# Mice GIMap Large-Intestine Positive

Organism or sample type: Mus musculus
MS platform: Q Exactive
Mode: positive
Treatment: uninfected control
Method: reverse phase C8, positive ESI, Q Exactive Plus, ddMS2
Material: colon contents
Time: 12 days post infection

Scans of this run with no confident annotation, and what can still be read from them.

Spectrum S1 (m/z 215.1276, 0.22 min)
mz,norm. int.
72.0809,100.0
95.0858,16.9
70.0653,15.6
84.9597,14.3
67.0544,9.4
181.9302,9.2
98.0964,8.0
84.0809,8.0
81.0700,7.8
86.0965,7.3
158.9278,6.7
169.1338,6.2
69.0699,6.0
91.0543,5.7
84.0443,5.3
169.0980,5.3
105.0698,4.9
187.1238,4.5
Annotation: By mass alone: 95.0858 C7H11+, 72.0809 C4H10N+, 70.0653 C4H8N+. Often a marker: 70.0653 (proline immonium); isomers are possible. Formula: undetermined. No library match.

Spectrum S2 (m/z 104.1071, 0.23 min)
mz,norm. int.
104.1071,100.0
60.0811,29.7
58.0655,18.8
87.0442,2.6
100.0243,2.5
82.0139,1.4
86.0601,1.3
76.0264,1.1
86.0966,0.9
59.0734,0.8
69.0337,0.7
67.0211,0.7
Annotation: Mass differences fit C2H6O to 58.0655. Likely Choline, C[N+](C)(C)CCO (C5H14NO, [M]+). Class: Organonitrogen compounds.
Ranked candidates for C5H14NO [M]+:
Choline, C[N+](C)(C)CCO, p=76%
something else, p=24%

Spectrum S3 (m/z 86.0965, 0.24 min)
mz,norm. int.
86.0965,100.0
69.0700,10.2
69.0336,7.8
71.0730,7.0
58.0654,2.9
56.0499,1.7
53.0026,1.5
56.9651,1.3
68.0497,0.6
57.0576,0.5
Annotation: Mass differences fit NH3 to 69.0700, C2H4 to 58.0654. Best ion formula, uncertain: C5H12N+.
Ranked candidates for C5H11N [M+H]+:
3-methylbut-1-en-1-amine, CC(C)C=CN, p=8%
Piperidine, C1CCNCC1, p=7%
2-ethyl-1-methylaziridine, CCC1CN1C, p=4%
something else, p=81%

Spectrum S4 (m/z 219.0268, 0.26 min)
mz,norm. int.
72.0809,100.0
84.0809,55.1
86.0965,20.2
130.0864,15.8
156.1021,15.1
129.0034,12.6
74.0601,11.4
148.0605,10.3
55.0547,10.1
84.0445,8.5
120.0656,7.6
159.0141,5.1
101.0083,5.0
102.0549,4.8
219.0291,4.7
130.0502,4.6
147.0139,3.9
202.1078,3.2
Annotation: By mass alone: 84.0445 C4H6NO+, 74.0601 C3H8NO+. Formula: undetermined. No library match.

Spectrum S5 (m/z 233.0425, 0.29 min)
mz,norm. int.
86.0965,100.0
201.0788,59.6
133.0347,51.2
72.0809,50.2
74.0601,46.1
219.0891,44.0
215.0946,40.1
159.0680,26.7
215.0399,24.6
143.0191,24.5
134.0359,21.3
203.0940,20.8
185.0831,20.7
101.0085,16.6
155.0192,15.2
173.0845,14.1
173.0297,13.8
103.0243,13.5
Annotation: By mass alone: 74.0601 C3H8NO+, 72.0809 C4H10N+. Formula: undetermined. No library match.

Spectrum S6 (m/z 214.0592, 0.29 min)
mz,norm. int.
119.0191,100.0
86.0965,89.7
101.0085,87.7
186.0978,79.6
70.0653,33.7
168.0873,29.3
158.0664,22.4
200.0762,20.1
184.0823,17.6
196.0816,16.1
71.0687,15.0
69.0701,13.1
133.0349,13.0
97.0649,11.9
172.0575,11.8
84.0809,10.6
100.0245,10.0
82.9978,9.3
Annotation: Formula: undetermined. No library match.

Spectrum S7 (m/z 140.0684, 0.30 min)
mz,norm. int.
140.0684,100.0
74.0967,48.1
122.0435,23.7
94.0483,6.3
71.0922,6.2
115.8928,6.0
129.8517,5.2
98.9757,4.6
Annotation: Ion formula C5H11NNaO2+; adduct and structure open. This ion alone may not settle the call.

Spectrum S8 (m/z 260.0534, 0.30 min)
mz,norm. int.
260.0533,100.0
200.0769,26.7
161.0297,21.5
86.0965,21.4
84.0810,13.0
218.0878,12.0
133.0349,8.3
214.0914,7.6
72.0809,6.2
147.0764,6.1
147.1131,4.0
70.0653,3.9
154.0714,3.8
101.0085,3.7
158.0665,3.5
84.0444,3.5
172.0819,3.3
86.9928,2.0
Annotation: By mass alone: 84.0444 C4H6NO+, 72.0809 C4H10N+, 70.0653 C4H8N+. Formula: undetermined. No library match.

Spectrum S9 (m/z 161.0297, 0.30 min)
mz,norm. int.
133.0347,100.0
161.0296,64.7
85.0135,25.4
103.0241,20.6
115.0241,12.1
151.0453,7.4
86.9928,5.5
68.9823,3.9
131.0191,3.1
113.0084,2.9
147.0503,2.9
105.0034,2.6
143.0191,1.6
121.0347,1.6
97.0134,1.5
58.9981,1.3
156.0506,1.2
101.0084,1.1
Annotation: Probably not a sample metabolite as such: magnesium adduct ion, MgC4H9O5+.

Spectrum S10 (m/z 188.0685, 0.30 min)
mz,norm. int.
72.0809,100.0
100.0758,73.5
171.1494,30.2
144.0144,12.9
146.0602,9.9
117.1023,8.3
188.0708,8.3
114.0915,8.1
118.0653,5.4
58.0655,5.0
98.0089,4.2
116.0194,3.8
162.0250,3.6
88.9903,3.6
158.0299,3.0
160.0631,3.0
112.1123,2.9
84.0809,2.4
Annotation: Best ion formula, uncertain: C9H11NNaO2+. This ion alone may not settle the call.

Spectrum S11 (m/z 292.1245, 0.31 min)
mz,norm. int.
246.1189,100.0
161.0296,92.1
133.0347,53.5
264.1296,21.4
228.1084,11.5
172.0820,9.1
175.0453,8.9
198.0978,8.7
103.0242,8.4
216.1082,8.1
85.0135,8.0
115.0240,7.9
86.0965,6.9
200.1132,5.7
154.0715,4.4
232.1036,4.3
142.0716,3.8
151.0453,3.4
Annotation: Mass differences fit CO to 264.1296, CH2O2 to 246.1189, CH2O2 + H2O to 228.1084. By mass alone: 86.0965 C5H12N+. Formula: undetermined. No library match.

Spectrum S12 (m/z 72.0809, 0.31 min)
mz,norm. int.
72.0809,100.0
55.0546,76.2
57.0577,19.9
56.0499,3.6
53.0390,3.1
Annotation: Mass differences fit NH3 to 55.0546. Ion formula C4H10N+; adduct and structure open.

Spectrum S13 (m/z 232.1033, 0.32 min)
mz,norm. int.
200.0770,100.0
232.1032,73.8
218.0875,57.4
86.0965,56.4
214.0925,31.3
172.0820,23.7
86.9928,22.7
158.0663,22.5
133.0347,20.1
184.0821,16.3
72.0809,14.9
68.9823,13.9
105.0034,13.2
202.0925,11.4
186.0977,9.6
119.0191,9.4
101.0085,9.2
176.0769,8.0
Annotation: Mass differences fit H2O to 214.0925, CH2O to 202.0925, CH4O to 200.0770, C2H4O2 to 172.0820. Formula: undetermined. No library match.

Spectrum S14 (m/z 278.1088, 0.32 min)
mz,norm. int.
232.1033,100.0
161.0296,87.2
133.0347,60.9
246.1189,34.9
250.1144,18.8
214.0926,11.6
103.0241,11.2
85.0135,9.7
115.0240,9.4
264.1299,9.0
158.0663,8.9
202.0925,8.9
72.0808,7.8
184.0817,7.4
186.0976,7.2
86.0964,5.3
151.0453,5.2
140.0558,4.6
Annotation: Mass differences fit CO to 250.1144, CH2O2 to 232.1033, CH2O2 + H2O to 214.0926. By mass alone: 72.0808 C4H10N+. Formula: undetermined. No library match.

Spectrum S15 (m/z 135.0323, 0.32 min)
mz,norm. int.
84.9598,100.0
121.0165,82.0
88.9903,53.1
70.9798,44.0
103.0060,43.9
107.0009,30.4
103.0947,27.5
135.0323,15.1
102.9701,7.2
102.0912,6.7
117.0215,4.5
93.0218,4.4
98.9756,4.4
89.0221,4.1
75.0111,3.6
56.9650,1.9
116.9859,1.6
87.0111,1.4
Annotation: Probably not a sample metabolite as such: magnesium adduct ion, MgC3H11O2S+.

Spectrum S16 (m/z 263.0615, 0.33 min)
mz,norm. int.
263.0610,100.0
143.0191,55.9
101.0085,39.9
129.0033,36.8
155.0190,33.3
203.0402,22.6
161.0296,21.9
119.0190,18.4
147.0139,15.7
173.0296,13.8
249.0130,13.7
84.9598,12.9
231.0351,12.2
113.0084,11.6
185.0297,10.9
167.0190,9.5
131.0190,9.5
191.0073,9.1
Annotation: Mass differences fit CH4O to 231.0351, C2H4O2 to 203.0402, C5H8O4 to 131.0190, C6H10O5 to 101.0085. Formula: undetermined. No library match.

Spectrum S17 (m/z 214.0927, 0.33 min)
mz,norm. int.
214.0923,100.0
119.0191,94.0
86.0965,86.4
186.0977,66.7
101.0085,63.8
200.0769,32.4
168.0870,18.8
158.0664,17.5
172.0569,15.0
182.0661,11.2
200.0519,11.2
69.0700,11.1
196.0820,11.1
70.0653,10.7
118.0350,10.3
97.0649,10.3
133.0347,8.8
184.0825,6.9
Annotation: Mass differences fit H2O to 196.0820, CO to 186.0977, CH4O to 182.0661, CH2O2 to 168.0870. Formula: undetermined. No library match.

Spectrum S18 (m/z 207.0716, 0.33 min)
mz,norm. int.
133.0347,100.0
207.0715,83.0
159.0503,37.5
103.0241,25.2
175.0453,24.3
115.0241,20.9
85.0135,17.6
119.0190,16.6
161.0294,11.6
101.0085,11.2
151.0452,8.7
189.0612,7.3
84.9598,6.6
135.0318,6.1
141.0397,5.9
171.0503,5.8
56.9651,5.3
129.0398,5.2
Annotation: Mass differences fit CH4O to 175.0453, C2H6O to 161.0294. Formula: undetermined. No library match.

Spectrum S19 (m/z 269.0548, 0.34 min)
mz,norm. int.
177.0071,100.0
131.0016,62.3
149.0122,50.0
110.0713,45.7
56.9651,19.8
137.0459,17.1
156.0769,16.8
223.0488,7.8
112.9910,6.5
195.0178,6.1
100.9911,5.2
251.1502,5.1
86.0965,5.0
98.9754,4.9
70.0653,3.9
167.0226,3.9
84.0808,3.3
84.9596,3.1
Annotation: Reads as metal adduct ion. A better scan would help confirm this.

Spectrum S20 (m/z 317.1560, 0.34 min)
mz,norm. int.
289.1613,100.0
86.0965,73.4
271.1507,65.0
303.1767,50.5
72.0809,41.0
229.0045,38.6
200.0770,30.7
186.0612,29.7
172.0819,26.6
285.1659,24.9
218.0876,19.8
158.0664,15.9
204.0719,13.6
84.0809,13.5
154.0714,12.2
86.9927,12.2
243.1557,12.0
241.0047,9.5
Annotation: Mass differences fit CO to 289.1613, CH2O2 to 271.1507, C2H2O3 to 243.1557. By mass alone: 86.0965 C5H12N+, 84.0809 C5H10N+, 72.0809 C4H10N+. Often a marker: 86.0965 (leucine or isoleucine immonium); isomers are possible. Formula: undetermined. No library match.

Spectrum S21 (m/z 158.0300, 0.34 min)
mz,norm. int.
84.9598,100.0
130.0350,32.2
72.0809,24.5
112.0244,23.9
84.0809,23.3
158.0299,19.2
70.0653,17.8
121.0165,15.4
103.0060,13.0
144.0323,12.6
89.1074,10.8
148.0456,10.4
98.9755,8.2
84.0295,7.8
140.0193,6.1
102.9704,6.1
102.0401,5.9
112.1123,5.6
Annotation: Mass differences fit CO to 130.0350, CH2O2 to 112.0244. Formula: undetermined. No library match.

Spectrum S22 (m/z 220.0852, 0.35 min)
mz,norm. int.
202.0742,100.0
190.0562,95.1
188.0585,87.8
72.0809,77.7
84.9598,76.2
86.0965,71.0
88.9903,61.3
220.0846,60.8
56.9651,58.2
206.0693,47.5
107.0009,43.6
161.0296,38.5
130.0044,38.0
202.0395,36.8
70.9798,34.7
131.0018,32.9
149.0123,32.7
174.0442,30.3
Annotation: Mass differences fit H2O to 202.0742, CH4O to 188.0585, C2H6O to 174.0442. By mass alone: 86.0965 C5H12N+, 72.0809 C4H10N+. Often a marker: 86.0965 (leucine or isoleucine immonium); isomers are possible. Formula: undetermined. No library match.

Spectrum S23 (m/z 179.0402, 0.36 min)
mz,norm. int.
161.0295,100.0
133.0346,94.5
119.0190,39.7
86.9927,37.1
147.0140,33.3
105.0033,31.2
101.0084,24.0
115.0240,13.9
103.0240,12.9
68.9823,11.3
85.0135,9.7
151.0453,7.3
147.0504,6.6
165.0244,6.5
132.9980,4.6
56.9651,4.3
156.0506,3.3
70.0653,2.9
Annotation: Mass differences fit H2O to 161.0295, CH4O to 147.0140, CH2O2 to 133.0346, C2H4O2 to 119.0190. Formula: undetermined. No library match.

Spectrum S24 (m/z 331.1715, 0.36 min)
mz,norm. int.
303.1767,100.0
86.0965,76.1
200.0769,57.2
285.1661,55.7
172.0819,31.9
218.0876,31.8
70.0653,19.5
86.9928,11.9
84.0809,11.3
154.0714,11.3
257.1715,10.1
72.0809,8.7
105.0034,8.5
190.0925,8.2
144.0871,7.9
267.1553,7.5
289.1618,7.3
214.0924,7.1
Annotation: Mass differences fit CO to 303.1767, CH2O2 to 285.1661, C2H2O3 to 257.1715. By mass alone: 86.0965 C5H12N+, 84.0809 C5H10N+, 70.0653 C4H8N+. Often a marker: 86.0965 (leucine or isoleucine immonium), 70.0653 (proline immonium); isomers are possible. Formula: undetermined. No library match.

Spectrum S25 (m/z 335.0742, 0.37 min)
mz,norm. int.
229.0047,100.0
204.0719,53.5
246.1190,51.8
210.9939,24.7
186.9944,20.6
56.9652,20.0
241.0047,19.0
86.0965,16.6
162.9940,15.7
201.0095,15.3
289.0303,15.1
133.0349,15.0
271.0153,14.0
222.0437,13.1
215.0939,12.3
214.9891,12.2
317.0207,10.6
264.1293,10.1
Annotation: By mass alone: 86.0965 C5H12N+. Often a marker: 86.0965 (leucine or isoleucine immonium); isomers are possible. Formula: undetermined. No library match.
